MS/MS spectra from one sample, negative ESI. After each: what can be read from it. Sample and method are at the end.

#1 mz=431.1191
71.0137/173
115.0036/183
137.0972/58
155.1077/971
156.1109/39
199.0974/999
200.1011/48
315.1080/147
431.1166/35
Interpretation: Low-mass fragments fit 155.1077 C9H15O2-, 137.0972 C9H13O-, 115.0036 C4H3O4-, 71.0137 C3H3O2-. No formula scored well. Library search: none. Energy setting: 27.5.

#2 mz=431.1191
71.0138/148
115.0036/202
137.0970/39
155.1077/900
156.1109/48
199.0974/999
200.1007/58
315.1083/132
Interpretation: Low-mass fragments fit 155.1077 C9H15O2-, 115.0036 C4H3O4-, 71.0138 C3H3O2-. No formula scored well. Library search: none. Energy setting: 27.5.

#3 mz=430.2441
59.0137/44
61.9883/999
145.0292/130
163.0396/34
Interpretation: Ion formula probably C21H36NO8-. Estimated probability 0.65. Energy setting: 27.5.
Peak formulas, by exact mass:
59.0137 = C2H3O2-
145.0292 = C9H5O2-

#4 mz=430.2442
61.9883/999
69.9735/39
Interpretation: Formula candidates: C21H36NO8- (score 0.72, explains 69%). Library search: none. Energy setting: 27.5.

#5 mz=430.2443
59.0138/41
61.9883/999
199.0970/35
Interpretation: Formula candidates: C21H36NO8- (score 0.78, explains 76%). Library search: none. Energy setting: 27.5.

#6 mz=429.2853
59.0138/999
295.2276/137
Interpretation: Ion C23H41O7-, likely [M-H]- of C23H42O7; structure open. Estimated probability 0.73. Energy setting: 27.5.
Peak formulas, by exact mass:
59.0138 = C2H3O2-

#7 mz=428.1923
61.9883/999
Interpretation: Ion formula probably C20H30NO9-. Estimated probability 0.60. Energy setting: 27.5.

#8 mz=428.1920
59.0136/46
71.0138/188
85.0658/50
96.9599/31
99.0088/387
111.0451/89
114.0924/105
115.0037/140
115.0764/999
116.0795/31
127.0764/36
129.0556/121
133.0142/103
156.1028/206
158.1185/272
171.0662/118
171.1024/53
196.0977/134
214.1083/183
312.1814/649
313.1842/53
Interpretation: Ion C20H30NO9-, likely [M-H]- of C20H31NO9; structure open. Estimated probability 0.76. Energy setting: 27.5.
Peak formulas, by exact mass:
59.0136 = C2H3O2-
71.0138 = C3H3O2-
85.0658 = C5H9O-
99.0088 = C4H3O3-
111.0451 = C6H7O2-
114.0924 = C6H12NO-
115.0037 = C4H3O4-
115.0764 = C6H11O2-
129.0556 = C6H9O3-
133.0142 = C4H5O5-
156.1028 = C8H14NO2-
158.1185 = C8H16NO2-
171.0662 = C8H11O4-
171.1024 = C9H15O3-
196.0977 = C10H14NO3-
214.1083 = C10H16NO4-

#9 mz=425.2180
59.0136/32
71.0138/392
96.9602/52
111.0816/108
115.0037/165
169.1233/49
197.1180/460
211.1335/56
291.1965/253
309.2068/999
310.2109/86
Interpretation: Ion C22H33O8-, likely [M-H]- of C22H34O8; structure open. Estimated probability 0.83. Energy setting: 27.5.
Peak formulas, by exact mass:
71.0138 = C3H3O2-
111.0816 = C7H11O-
115.0037 = C4H3O4-
169.1233 = C10H17O2-
197.1180 = C11H17O3-
291.1965 = C18H27O3-

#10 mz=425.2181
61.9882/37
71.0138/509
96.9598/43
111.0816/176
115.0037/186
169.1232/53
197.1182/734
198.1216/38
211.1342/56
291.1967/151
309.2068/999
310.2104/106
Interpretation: Ion C22H33O8-, likely [M-H]- of C22H34O8; structure open. Estimated probability 0.82. Energy setting: 27.5.
Peak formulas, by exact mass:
71.0138 = C3H3O2-
111.0816 = C7H11O-
115.0037 = C4H3O4-
169.1232 = C10H17O2-
197.1182 = C11H17O3-
211.1342 = C12H19O3-
291.1967 = C18H27O3-

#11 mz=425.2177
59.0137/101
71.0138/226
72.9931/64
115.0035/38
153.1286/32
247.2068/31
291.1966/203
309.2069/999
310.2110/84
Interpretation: Ion C22H33O8-, likely [M-H]- of C22H34O8; structure open. Energy setting: 27.5.

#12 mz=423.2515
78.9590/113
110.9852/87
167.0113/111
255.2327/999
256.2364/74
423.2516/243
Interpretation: [M-H]- of C20H41O7P; a weak lead is CCCCCCCCCCCCCCCC(=O)OCC(O)COP(=O)(O)OC or something close to it. Estimated probability 0.56. Energy setting: 27.5.
Peak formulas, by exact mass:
78.9590 = O3P-
110.9852 = CH4O4P-
167.0113 = C4H8O5P-
255.2327 = C16H31O2-
423.2516 = C20H40O7P- (precursor)
Candidates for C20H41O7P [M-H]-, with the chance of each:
CCCCCCCCCCCCCCCC(=O)OCC(O)COP(=O)(O)OC, p=0.56
CCCCCCCCCCCCCCCC(=O)OC(CO)COP(=O)(O)OC (in silico), p=0.04
(2-methoxy-3-phosphonooxypropyl) hexadecanoate, CCCCCCCCCCCCCCCC(=O)OCC(COP(=O)(O)O)OC, p=0.04
not listed, p=0.36

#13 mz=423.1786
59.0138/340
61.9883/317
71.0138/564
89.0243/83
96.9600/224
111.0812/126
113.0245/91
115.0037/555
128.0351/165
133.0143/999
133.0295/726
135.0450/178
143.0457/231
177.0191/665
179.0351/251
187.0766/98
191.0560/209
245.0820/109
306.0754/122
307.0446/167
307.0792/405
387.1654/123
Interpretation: Low-mass fragments fit 115.0037 C4H3O4-, 113.0245 C5H5O3-, 89.0243 C3H5O3-, 71.0138 C3H3O2-, 59.0138 C2H3O2-. No formula scored well. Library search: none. Energy setting: 27.5.

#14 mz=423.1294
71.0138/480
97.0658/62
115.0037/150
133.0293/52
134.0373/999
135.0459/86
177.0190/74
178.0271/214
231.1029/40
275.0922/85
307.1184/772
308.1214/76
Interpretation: Ion C20H23O10-, likely [M-H]- of C20H24O10; structure open. Estimated probability 0.86. Energy setting: 27.5.
Peak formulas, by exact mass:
71.0138 = C3H3O2-
97.0658 = C6H9O-
115.0037 = C4H3O4-
133.0293 = C8H5O2-
134.0373 = C8H6O2-•
135.0459 = C8H7O2-
177.0190 = C9H5O4-
178.0271 = C9H6O4-•
231.1029 = C14H15O3-

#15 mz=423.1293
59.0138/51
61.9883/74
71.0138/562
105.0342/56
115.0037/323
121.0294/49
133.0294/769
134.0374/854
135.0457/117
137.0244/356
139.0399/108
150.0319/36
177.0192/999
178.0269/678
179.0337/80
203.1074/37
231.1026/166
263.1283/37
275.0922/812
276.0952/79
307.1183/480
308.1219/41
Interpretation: Ion C20H23O10-, likely [M-H]- of C20H24O10; structure open. Estimated probability 0.85. Energy setting: 27.5.
Peak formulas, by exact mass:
59.0138 = C2H3O2-
71.0138 = C3H3O2-
105.0342 = C7H5O-
115.0037 = C4H3O4-
121.0294 = C7H5O2-
133.0294 = C8H5O2-
134.0374 = C8H6O2-•
135.0457 = C8H7O2-
137.0244 = C7H5O3-
139.0399 = C7H7O3-
177.0192 = C9H5O4-
178.0269 = C9H6O4-•
231.1026 = C14H15O3-

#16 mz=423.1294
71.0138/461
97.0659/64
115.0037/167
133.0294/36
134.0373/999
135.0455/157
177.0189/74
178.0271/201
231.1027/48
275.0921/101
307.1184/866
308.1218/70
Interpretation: Ion C20H23O10-, likely [M-H]- of C20H24O10; structure open. Estimated probability 0.86. Energy setting: 27.5.
Peak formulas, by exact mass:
71.0138 = C3H3O2-
97.0659 = C6H9O-
115.0037 = C4H3O4-
134.0373 = C8H6O2-•
135.0455 = C8H7O2-
177.0189 = C9H5O4-
178.0271 = C9H6O4-•
231.1027 = C14H15O3-

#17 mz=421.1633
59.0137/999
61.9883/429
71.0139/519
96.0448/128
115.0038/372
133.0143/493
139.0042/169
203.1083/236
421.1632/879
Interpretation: Low-mass fragments fit 115.0038 C4H3O4-, 71.0139 C3H3O2-, 59.0137 C2H3O2-. No formula scored well. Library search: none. Energy setting: 27.5.

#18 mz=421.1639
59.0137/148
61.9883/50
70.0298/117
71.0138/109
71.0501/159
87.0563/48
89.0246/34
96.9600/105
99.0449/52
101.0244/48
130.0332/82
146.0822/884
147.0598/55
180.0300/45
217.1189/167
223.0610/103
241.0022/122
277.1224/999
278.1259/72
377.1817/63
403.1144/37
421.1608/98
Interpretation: Ion C17H29N2O8S-, likely [M-H]- of C17H30N2O8S; structure open. Estimated probability 0.91. Energy setting: 27.5.
Peak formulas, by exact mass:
59.0137 = C2H3O2-
70.0298 = C3H4NO-
71.0138 = C3H3O2-
71.0501 = C4H7O-
87.0563 = C3H7N2O-
96.9600 = HO4S-
99.0449 = C5H7O2-
101.0244 = C4H5O3-
130.0332 = C5H8NOS-
146.0822 = C6H12NO3-
147.0598 = C5H11N2OS-
180.0300 = C8H6NO4-
223.0610 = C11H11O5-
241.0022 = C6H9O8S-
Candidates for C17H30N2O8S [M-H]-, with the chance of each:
COC(=O)CC(SCCNC(=O)CCNC(=O)C(O)C(C)(C)CO)C(=O)OC, p=0.08
CC(C)(CO)C(O)C(=O)NCCC(=O)NCCSC(=O)CC(O)CCC(=O)O, p=0.04
not listed, p=0.88

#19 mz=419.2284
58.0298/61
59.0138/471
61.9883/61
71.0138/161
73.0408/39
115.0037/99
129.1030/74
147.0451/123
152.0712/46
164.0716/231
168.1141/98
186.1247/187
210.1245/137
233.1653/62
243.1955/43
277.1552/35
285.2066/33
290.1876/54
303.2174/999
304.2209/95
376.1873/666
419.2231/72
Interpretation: Low-mass fragments fit 115.0037 C4H3O4-, 71.0138 C3H3O2-, 59.0138 C2H3O2-, 58.0298 C2H4NO-. No formula scored well. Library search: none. Energy setting: 27.5.

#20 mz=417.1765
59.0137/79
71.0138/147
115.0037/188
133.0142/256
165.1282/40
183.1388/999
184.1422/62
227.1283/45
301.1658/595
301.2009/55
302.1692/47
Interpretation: Ion formula probably C19H29O10-. Estimated probability 0.79. Energy setting: 27.5.
Peak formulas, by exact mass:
59.0137 = C2H3O2-
71.0138 = C3H3O2-
115.0037 = C4H3O4-
133.0142 = C4H5O5-
165.1282 = C11H17O-
183.1388 = C11H19O2-
301.1658 = C15H25O6-

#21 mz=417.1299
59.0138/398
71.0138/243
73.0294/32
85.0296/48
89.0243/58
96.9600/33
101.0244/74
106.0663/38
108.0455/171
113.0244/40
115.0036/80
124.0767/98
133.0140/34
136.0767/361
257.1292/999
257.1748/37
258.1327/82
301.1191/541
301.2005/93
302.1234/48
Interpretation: Low-mass fragments fit 136.0767 C8H10NO-, 124.0767 C7H10NO-, 115.0036 C4H3O4-, 108.0455 C6H6NO-, 101.0244 C4H5O3-, 89.0243 C3H5O3-, 71.0138 C3H3O2-, 59.0138 C2H3O2-. No formula scored well. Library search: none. Energy setting: 27.5.

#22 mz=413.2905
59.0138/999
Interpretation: Composition C23H41O6-; not identified further. Estimated probability 0.98. Energy setting: 27.5.
Peak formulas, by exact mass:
59.0138 = C2H3O2-

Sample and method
Organism listed for the study: Solanum nigrum
MS platform: Q Exactive
Project: Reference metabolome of Solanum nigrum, several tissues, redundant spectra removed
